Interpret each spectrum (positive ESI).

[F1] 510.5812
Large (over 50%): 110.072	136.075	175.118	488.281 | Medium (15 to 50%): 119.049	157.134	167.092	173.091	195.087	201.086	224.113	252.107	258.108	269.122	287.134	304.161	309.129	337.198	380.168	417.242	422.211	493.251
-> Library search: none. No confident formula. Low-mass fragments fit 157.134 C8H17N2O+. Eluted at 3.3 min.

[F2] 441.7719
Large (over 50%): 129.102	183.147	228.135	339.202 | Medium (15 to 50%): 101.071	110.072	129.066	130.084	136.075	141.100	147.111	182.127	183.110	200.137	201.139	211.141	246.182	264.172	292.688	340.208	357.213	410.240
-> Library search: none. No confident formula. Low-mass fragments fit 147.111 C6H15N2O2+, 101.071 C4H9N2O+. Eluted at 3.3 min.

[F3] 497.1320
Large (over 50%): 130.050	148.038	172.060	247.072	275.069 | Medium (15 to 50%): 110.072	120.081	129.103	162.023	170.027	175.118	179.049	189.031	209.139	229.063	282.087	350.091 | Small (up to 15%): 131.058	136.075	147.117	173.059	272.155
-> Likely formula C20H24N4O9S ([M+H]+, ion C20H25N4O9S+). Class: Carboxylic acids and derivatives. This scan alone may not settle the call. Estimated probability 0.75. Eluted at 3.4 min.
Fragment ions: 110.072: C5H8N3+; 130.050: C5H8NO3+; 136.075: C8H10NO+; 147.117: C11H15+; 148.038: C8H6NO2+; 162.023: C8H6N2S+•; 170.027: C7H8NO2S+; 172.060: C7H10NO4+; 173.059: C11H9O2+; 175.118: C6H15N4O2+; 209.139: C10H17N4O+; 282.087: C15H12N3O3+

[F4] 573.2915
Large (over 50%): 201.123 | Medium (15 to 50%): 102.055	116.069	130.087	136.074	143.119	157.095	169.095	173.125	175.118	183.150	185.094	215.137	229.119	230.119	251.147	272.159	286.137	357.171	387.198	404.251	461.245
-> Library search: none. No confident formula. Low-mass fragments fit 130.087 C6H12NO2+, 116.069 C5H10NO2+, 102.055 C4H8NO2+. Eluted at 3.4 min.

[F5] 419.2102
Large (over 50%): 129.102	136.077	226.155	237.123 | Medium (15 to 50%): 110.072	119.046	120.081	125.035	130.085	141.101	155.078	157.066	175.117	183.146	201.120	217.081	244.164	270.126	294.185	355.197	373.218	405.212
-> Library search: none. No confident formula. Eluted at 3.4 min.

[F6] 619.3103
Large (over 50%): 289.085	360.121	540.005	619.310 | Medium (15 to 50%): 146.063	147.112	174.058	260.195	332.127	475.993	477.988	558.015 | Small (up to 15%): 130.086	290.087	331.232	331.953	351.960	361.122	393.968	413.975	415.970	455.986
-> Likely formula C26H46N6O9S ([M+H]+, ion C26H47N6O9S+). Class: Polypeptides. Estimated probability 0.88. Eluted at 3.5 min.
Fragment ions: 130.086: C6H12NO2+; 146.063: C6H12NOS+; 147.112: C6H15N2O2+; 174.058: C7H12NO2S+; 260.195: C12H26N3O3+; 331.232: C15H31N4O4+; 360.121: C14H22N3O6S+; 619.310: precursor

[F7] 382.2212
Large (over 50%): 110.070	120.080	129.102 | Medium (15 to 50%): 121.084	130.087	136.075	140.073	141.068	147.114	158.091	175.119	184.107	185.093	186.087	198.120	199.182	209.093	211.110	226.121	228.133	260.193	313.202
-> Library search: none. No confident formula. Low-mass fragments fit 130.087 C6H12NO2+, 121.084 C5H13O3+. Eluted at 3.5 min.

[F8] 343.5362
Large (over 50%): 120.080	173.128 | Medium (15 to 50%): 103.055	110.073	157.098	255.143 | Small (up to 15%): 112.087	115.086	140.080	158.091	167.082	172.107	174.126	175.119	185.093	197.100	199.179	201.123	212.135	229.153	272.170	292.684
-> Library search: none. No confident formula. Low-mass fragments fit 115.086 C5H11N2O+. Eluted at 3.6 min.

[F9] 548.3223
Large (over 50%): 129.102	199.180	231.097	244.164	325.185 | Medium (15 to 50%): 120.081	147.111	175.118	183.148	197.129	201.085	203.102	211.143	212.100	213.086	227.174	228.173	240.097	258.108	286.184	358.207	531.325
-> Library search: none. No confident formula. Low-mass fragments fit 147.111 C6H15N2O2+. Eluted at 3.7 min.

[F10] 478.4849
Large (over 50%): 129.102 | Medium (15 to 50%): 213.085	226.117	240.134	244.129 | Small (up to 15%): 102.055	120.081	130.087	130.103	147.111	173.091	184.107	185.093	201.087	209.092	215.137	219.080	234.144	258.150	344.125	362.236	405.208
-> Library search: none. No confident formula. Low-mass fragments fit 147.111 C6H15N2O2+, 102.055 C4H8NO2+. Eluted at 3.7 min.

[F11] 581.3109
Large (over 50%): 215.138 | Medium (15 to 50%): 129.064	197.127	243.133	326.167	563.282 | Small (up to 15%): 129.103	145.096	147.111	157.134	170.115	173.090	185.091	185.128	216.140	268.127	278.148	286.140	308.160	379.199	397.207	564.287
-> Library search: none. No confident formula. Low-mass fragments fit 157.134 C8H17N2O+, 147.111 C6H15N2O2+, 145.096 C6H13N2O2+. Eluted at 3.7 min.

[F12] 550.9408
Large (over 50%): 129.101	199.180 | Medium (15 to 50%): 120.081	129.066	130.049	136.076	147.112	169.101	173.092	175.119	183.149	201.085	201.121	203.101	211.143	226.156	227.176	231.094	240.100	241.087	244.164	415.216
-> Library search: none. No confident formula. Low-mass fragments fit 169.101 C13H13+. Eluted at 3.7 min.

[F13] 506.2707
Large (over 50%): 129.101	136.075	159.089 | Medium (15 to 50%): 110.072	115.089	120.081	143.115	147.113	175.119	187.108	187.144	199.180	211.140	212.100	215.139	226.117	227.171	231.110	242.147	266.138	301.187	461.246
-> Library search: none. No confident formula. Neutral losses: CH3NO to 461.246. Eluted at 3.7 min.

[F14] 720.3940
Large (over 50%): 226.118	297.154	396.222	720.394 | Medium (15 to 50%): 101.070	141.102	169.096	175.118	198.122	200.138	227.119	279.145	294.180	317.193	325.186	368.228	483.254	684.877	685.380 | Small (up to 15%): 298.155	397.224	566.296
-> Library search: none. No confident formula. Low-mass fragments fit 101.070 C4H9N2O+. Eluted at 3.8 min.

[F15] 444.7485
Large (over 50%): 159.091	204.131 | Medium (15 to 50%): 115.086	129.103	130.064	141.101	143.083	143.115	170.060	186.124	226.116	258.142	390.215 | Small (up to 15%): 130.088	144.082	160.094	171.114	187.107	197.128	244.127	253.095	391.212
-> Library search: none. No confident formula. Low-mass fragments fit 159.091 C10H11N2+, 115.086 C5H11N2O+. Eluted at 3.8 min.

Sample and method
Organism or sample type: Mus musculus
Instrument: maXis
Preparation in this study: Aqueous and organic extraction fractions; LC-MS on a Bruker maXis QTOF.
Extract: aqueous
Title: Mouse dataset
